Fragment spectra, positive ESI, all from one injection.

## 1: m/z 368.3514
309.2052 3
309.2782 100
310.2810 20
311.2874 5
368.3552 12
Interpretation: Ion C23H46NO2+, likely [M]+ of C23H46NO2; structure open. Estimated probability 0.83. RT 474 s.
Peak assignments: 368.3552 C23H46NO2+ precursor; 309.2782 C20H37O2+ (C3H9N lost)

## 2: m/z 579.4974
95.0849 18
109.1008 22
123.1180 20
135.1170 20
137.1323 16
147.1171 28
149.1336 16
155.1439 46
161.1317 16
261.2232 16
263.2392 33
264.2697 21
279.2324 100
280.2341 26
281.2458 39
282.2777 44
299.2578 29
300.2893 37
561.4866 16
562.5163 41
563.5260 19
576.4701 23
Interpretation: Best ion formula, uncertain: C36H67O5+. RT 636 s.

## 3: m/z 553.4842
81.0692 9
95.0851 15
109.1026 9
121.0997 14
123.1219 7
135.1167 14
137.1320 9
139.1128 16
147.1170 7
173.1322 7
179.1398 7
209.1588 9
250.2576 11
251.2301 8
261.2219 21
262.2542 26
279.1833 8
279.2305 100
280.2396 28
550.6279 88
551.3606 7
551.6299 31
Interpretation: By mass alone: 173.1322 C13H17+, 147.1170 C11H15+, 137.1320 C10H17+, 135.1167 C10H15+, 95.0851 C7H11+, 81.0692 C6H9+. RT 637 s.

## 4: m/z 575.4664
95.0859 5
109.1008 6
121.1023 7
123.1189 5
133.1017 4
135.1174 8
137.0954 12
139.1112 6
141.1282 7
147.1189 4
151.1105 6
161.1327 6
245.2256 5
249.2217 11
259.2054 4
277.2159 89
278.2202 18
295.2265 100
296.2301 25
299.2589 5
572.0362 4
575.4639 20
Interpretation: Best ion formula, uncertain: C36H63O5+. This scan alone may not settle the call. Estimated probability 0.69. RT 633 s.
Peak assignments: 575.4639 C36H63O5+ precursor; 299.2589 C18H35O3+; 295.2265 C18H31O3+; 277.2159 C18H29O2+; 259.2054 C18H27O+; 249.2217 C17H29O+; 245.2256 C18H29+; 161.1327 C12H17+; 141.1282 C9H17O+; 139.1112 C9H15O+; 137.0954 C9H13O+; 135.1174 C10H15+; 133.1017 C10H13+; 109.1008 C8H13+; 95.0859 C7H11+

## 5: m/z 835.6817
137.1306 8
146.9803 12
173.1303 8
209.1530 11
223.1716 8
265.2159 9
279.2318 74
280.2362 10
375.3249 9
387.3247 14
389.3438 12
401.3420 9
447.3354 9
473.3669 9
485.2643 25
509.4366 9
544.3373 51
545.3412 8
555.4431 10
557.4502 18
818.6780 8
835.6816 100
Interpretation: Best ion formula, uncertain: C54H91O6+. RT 425 s.

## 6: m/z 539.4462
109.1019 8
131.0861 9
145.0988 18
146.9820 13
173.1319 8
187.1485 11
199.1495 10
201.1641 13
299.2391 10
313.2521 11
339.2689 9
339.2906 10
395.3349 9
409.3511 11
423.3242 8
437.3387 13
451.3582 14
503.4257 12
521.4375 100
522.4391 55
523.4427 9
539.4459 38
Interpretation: Best ion formula, uncertain: C36H59O3+. RT 424 s.

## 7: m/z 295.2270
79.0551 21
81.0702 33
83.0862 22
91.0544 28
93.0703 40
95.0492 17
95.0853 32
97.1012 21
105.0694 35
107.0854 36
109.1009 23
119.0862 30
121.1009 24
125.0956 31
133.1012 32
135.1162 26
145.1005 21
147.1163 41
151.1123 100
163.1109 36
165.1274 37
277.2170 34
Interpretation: Tentatively the lipid FA 18:3;O (C18H30O3, [M+H]+). Estimated probability 0.70. RT 312 s.
Peak assignments: 277.2170 C18H29O2+ (H2O lost); 165.1274 C11H17O+; 163.1109 C11H15O+; 151.1123 C10H15O+; 147.1163 C11H15+; 145.1005 C11H13+; 135.1162 C10H15+; 133.1012 C10H13+; 125.0956 C8H13O+; 121.1009 C9H13+; 119.0862 C9H11+; 109.1009 C8H13+; 107.0854 C8H11+; 105.0694 C8H9+; 97.1012 C7H13+; 95.0853 C7H11+; 95.0492 C6H7O+; 93.0703 C7H9+; 91.0544 C7H7+; 83.0862 C6H11+; 81.0702 C6H9+; 79.0551 C6H7+

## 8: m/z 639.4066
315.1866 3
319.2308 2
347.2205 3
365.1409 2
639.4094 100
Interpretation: Best ion formula, uncertain: C33H60NaO10+. This scan alone may not settle the call. Estimated probability 0.69. RT 458 s.
Chance of each structure for C33H60O10 [M+Na]+: Nonoxynol-9, CCCCCCCCCc1ccc(OCCOCCOCCOCCOCCOCCOCCOCCOCCO)cc1, p=0.11; CC(C)OC(C)C(=O)C(C)(C)C(C)(C)OCC(=O)C(C)(C)OCCOC(C)(C)C(=O)C(C)OC(C)(C)C(C)(C)C(=O)CO, p=0.04; none of these, p=0.85
Peak assignments: 639.4094 C33H60NaO10+ precursor; 365.1409 C13H26NaO10+; 347.2205 C21H31O4+

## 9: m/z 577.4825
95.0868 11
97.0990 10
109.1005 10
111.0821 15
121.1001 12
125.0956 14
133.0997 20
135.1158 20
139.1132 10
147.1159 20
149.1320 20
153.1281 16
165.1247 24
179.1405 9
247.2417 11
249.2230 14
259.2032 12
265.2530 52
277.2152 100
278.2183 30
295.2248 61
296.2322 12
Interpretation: Best ion formula, uncertain: C36H65O5+. The call may need more than this one scan. Estimated probability 0.71. RT 590 s.
Peak assignments: 277.2152 C18H29O2+; 265.2530 C18H33O+; 247.2417 C18H31+; 153.1281 C10H17O+; 149.1320 C11H17+; 147.1159 C11H15+; 135.1158 C10H15+; 125.0956 C8H13O+; 109.1005 C8H13+

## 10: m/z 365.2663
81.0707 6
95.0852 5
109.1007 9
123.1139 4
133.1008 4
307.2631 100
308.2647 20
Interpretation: By mass alone: 109.1007 C8H13+. Tentative formulas, best first: C20H38NaO4+, score 0.13. RT 445 s.

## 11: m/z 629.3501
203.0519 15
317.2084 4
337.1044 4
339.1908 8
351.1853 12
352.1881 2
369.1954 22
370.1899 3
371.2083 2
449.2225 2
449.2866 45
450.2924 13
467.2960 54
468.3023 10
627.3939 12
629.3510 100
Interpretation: Ion C30H54NaO12+, likely [M+Na]+ of C30H54O12; structure open. Estimated probability 0.90. RT 442 s.
Chance of each structure for C30H54O12 [M+Na]+: CCCCCCCCC=CCCCCCCCC(=O)OCC1OC(CO)(OC2OC(CO)C(O)C(O)C2O)C(O)C1O, p=0.08; CCCCCCCCC=CCCCCCCCC(=O)OC1C(O)C(CO)OC1(CO)OC1OC(CO)C(O)C(O)C1O, p=0.07; CCCCCCCCC=CCCCCCCCC(=O)OCC1OC(OC2OC(CO)C(O)C(O)C2O)C(O)C(O)C1O, p=0.06; CCCCCCCCC=CCCCCCCCC(=O)OCC1(OC2OC(CO)C(O)C(O)C2O)OC(CO)C(O)C1O, p=0.03; none of these, p=0.76
Peak assignments: 629.3510 C30H54NaO12+ precursor; 467.2960 C24H44NaO7+; 449.2866 C24H42NaO6+; 317.2084 C18H30NaO3+; 203.0519 C6H12NaO6+

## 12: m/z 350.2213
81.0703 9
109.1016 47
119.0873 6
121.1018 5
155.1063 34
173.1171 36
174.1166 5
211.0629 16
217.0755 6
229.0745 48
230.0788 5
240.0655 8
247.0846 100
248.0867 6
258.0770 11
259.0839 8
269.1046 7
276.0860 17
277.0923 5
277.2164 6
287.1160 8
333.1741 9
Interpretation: By mass alone: 173.1171 C9H17O3+, 155.1063 C9H15O2+, 109.1016 C8H13+, 81.0703 C6H9+. RT 332 s.

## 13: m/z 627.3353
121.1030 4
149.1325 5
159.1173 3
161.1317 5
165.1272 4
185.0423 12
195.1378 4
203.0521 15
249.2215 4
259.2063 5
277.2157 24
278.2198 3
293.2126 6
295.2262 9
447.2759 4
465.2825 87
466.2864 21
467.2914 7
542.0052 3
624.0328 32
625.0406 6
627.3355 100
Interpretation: Ion C30H52NaO12+, likely [M+Na]+ of C30H52O12; structure open. Estimated probability 0.76. RT 414 s.
Chance of each structure for C30H52O12 [M+Na]+: CCCCCC=CCC=CCCCCCCCC(=O)OCC1(OC2OC(CO)C(O)C(O)C2O)OC(CO)C(O)C1O, p=0.16; CCCCCC=CCC=CCCCCCCCC(=O)OC1C(O)C(CO)OC1(CO)OC1OC(CO)C(O)C(O)C1O, p=0.09; CCCCCC=CCC=CCCCCCCCC(=O)OCC1OC(OC2(CO)OC(CO)C(O)C2O)C(O)C(O)C1O, p=0.09; CCCCCC=CCC=CCCCCCCCC(=O)C1(O)C(O)C(CO)OC(OC2(CO)OC(CO)C(O)C2O)C1O, p=0.04; none of these, p=0.62
Peak assignments: 627.3355 C30H52NaO12+ precursor; 465.2825 C24H42NaO7+; 295.2262 C18H31O3+; 277.2157 C18H29O2+; 259.2063 C18H27O+; 249.2215 C17H29O+; 203.0521 C6H12NaO6+; 195.1378 C12H19O2+; 185.0423 C6H10NaO5+; 165.1272 C11H17O+; 161.1317 C12H17+; 149.1325 C11H17+

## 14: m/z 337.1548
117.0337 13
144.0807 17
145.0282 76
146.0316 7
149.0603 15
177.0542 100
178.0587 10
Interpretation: [M+H]+ of C20H20N2O3, probably COc1cc(C=CC(=O)NCCc2c[nH]c3ccccc23)ccc1O. Estimated probability 0.75. RT 313 s.
Chance of each structure for C20H20N2O3 [M+H]+: COc1cc(C=CC(=O)NCCc2c[nH]c3ccccc23)ccc1O, p=0.75; none of these, p=0.25
Peak assignments: 177.0542 C10H9O3+ feruloyl acylium; 149.0603 C9H9O2+ (*C=Cc1ccc(O)c(OC)c1); 145.0282 C9H5O2+; 144.0807 C10H10N+ (*CCc1c[nH]c2ccccc12); 117.0337 C8H5O+

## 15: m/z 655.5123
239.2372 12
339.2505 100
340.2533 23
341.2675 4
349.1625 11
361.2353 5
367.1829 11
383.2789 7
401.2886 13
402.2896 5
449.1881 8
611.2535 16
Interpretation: Best ion formula, uncertain: C36H72NaO8+. Another ion of the same compound would help confirm this. Estimated probability 0.74. RT 404 s.
Peak assignments: 341.2675 C20H37O4+; 339.2505 C18H36NaO4+; 239.2372 C16H31O+

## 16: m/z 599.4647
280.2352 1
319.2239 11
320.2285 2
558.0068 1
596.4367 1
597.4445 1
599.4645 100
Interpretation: Best ion formula, uncertain: C36H64NaO5+. Another ion of the same compound would help confirm this. Estimated probability 0.88. RT 615 s.
Peak assignments: 599.4645 C36H64NaO5+ precursor; 319.2239 C18H32NaO3+

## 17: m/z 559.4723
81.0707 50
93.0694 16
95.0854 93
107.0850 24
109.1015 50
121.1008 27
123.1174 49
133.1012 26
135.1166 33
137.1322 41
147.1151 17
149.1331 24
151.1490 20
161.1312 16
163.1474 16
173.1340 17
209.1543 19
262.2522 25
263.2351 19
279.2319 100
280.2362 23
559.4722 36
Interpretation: Best ion formula, uncertain: C36H63O4+. Estimated probability 0.82. RT 614 s.
Peak assignments: 559.4722 C36H63O4+ precursor; 279.2319 C18H31O2+; 209.1543 C13H21O2+; 163.1474 C12H19+; 151.1490 C11H19+; 149.1331 C11H17+; 137.1322 C10H17+; 135.1166 C10H15+; 133.1012 C10H13+; 123.1174 C9H15+; 121.1008 C9H13+; 109.1015 C8H13+; 107.0850 C8H11+; 95.0854 C7H11+; 93.0694 C7H9+; 81.0707 C6H9+

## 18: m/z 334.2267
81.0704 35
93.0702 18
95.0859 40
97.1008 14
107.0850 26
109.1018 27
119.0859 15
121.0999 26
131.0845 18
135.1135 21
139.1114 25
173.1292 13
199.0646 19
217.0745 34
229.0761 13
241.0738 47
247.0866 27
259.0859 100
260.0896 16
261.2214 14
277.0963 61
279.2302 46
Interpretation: By mass alone: 139.1114 C9H15O+, 119.0859 C9H11+, 107.0850 C8H11+, 97.1008 C7H13+, 95.0859 C7H11+, 93.0702 C7H9+, 81.0704 C6H9+. RT 383 s.

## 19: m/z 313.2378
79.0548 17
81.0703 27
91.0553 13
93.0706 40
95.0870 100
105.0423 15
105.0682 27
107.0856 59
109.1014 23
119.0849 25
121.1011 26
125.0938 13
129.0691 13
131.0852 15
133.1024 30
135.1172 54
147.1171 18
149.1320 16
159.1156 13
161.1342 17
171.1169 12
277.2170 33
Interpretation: The ion is C18H33O4+. Estimated probability 1.00. RT 362 s.
Peak assignments: 277.2170 C18H29O2+ (2 H2O lost); 171.1169 C13H15+; 149.1320 C11H17+; 147.1171 C11H15+; 135.1172 C10H15+; 131.0852 C10H11+; 129.0691 C10H9+; 121.1011 C9H13+; 119.0849 C9H11+; 109.1014 C8H13+; 107.0856 C8H11+; 93.0706 C7H9+; 81.0703 C6H9+; 79.0548 C6H7+

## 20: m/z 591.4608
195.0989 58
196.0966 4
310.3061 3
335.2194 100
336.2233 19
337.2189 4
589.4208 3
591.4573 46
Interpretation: Best ion formula, uncertain: C34H64NaO6+. This scan alone may not settle the call. Estimated probability 0.78. RT 611 s.
Peak assignments: 591.4573 C34H64NaO6+ precursor; 335.2194 C18H32NaO4+; 195.0989 C9H16NaO3+

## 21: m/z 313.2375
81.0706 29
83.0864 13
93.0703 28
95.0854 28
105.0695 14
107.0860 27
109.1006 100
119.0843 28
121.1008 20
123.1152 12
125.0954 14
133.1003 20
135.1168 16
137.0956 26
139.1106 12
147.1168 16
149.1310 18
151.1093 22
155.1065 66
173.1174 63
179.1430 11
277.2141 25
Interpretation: Tentatively the lipid FA 18:2;O2 (C18H32O4, [M+H]+). Estimated probability 0.59. RT 313 s.
Peak assignments: 179.1430 C12H19O+; 173.1174 C9H17O3+; 155.1065 C9H15O2+; 147.1168 C11H15+; 137.0956 C9H13O+; 135.1168 C10H15+; 133.1003 C10H13+; 125.0954 C8H13O+; 121.1008 C9H13+; 109.1006 C8H13+; 107.0860 C8H11+; 105.0695 C8H9+; 95.0854 C7H11+; 93.0703 C7H9+; 83.0864 C6H11+; 81.0706 C6H9+

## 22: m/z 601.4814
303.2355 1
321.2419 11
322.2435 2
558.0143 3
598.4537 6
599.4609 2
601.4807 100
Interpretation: Best ion formula, uncertain: C36H66NaO5+. RT 631 s.

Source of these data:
Source given for the study: food metagenome
Mass spectrometer: maXis
Study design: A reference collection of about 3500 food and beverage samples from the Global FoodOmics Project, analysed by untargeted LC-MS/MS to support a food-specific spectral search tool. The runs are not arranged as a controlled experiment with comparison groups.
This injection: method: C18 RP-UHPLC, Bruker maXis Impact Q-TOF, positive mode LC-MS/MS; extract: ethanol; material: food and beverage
Data set: Global Foodomics dataset 3500
